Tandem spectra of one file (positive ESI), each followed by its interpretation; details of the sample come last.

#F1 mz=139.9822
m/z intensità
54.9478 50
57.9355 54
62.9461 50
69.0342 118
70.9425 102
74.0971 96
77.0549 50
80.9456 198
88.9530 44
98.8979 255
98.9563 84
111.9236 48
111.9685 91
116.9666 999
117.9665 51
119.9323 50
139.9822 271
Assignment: Likely inorganic or metal-containing ion. Confidence 0.80. RT = 1131 s CE 55.

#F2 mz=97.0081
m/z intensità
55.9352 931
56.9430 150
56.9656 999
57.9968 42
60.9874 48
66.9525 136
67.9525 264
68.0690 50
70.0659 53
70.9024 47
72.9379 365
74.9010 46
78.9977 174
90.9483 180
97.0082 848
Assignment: Likely inorganic or metal-containing ion. Confidence 0.80. RT = 1132 s CE 55.

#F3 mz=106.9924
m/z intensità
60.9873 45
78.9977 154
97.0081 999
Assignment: Likely aluminium adduct ion: AlCH4O4+. Confidence 0.80. RT = 1132 s CE 55.

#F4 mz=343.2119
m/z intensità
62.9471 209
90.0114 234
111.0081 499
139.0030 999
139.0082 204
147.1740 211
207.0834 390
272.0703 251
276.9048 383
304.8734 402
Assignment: Tentative composition C18H31O6+. Much of the strong signal is not assigned to this ion. RT = 1132 s CE 55.

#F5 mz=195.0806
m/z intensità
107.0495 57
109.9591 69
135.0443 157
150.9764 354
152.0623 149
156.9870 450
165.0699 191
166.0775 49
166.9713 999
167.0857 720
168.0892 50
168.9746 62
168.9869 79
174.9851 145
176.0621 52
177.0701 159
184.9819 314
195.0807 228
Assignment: Losses from the precursor: CO to 167.0857. Ion formula C14H11O+; adduct and structure open. Much of the strong signal is not assigned to this ion. The spectrum may be mixed. RT = 1132 s CE 55.

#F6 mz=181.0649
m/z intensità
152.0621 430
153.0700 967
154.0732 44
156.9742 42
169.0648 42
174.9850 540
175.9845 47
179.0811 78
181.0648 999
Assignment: Losses from the precursor: CO to 153.0700. Ion C13H9O+, likely [M+H]+ of C13H8O; structure open. Confidence 0.83. RT = 1133 s CE 55.
Ranked candidates for C13H8O [M+H]+: Fluorenone, O=C1c2ccccc2-c2ccccc21 40% | Phenalen-1-one, O=C1C=Cc2cccc3cccc1c23 6% | something else 54%

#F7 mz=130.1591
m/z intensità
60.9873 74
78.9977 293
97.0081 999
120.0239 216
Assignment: Tentative composition C8H20N+. Much of the strong signal is not assigned to this ion. The spectrum may be mixed. RT = 1133 s CE 55.

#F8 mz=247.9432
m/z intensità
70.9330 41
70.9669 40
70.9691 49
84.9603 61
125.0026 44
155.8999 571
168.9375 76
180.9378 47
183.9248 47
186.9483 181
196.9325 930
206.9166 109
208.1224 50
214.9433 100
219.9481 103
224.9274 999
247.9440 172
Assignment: Likely inorganic or metal-containing ion. Confidence 0.80. RT = 1133 s CE 55.

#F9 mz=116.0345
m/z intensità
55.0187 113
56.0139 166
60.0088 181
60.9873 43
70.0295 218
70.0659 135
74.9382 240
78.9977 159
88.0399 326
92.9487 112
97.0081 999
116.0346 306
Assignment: Losses from the precursor: CO to 88.0399, CH2O2 to 70.0295, C2H4O2 to 56.0139. Tentative composition C4H6NO3+. The call may need more than this one scan. Much of the strong signal is not assigned to this ion. RT = 1133 s CE 55.

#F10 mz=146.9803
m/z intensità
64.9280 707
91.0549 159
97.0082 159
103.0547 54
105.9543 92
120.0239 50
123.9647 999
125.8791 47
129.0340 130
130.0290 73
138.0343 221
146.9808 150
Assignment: Likely inorganic or metal-containing ion. Confidence 0.80. RT = 1134 s CE 55.

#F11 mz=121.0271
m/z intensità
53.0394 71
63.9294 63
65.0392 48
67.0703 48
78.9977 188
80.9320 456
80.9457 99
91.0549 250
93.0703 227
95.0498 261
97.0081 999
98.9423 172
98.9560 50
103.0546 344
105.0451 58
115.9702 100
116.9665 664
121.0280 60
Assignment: No formula scored well. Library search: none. The spectrum may be mixed. RT = 1134 s CE 55.

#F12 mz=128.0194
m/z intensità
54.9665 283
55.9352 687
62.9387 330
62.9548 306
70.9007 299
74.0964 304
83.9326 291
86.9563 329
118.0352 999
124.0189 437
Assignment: Likely inorganic or metal-containing ion. Confidence 0.65. The spectrum may be mixed. RT = 1135 s CE 55.

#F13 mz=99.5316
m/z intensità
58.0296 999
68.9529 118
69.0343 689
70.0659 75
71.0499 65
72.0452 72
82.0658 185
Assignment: No formula scored well. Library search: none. The spectrum may be mixed. RT = 1135 s CE 55.

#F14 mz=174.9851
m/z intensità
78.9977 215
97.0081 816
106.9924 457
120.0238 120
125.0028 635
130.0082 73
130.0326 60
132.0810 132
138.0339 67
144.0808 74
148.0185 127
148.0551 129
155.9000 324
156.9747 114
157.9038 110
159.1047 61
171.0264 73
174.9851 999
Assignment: Losses from the precursor: H2O to 156.9747. No formula scored well. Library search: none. RT = 1136 s CE 55.

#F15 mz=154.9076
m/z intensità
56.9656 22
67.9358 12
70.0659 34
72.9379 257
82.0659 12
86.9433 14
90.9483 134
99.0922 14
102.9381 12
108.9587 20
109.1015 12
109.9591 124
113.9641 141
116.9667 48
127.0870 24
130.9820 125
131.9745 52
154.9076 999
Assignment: Likely inorganic or metal-containing ion. Confidence 0.80. RT = 1136 s CE 55.

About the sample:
Sample origin: Bacteroides fragilis
Instrument: Thermo Q-Exactive HF
Method: Fmoc-derivatization-LC-HRMS
Material: microbial cells
Time: 24 h
Treatment: 13C-labelled inulin tracer
Strain: ATCC 25285
Sample metadata: sample source: Bacteroides fragilis cells
Study: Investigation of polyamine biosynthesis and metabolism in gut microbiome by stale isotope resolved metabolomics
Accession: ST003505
